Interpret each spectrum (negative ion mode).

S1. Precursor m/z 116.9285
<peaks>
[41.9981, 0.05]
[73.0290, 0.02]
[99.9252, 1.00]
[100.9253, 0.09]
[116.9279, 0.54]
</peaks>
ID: Likely inorganic or metal-containing ion. This scan alone may not settle the call. (p = 0.78). RT 781 s. Energy setting: 35.

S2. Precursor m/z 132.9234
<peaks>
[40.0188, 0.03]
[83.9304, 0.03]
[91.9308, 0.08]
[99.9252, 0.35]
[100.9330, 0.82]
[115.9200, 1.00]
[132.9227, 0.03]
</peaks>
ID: Likely inorganic or metal-containing ion. (p = 0.80). RT 782 s. Energy setting: 35.

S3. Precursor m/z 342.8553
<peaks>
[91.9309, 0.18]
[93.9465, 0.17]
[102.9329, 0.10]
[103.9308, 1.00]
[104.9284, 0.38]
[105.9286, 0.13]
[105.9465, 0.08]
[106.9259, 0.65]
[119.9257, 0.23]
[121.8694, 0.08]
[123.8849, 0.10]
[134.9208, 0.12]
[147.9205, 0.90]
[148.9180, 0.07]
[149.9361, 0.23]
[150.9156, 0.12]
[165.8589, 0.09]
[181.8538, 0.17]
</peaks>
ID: Likely inorganic or metal-containing ion. (p = 0.80). RT 780 s. Energy setting: 35.

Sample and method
Organism: Homo sapiens
MS platform: Thermo Orbitrap Fusion Lumos Tribrid
Study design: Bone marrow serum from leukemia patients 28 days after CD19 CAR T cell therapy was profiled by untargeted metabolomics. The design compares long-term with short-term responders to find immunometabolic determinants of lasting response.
Time: day 28 after CAR T infusion
Material: bone marrow serum
Method: reversed-phase negative
Treatment: CD19 CAR T cell therapy
Clinical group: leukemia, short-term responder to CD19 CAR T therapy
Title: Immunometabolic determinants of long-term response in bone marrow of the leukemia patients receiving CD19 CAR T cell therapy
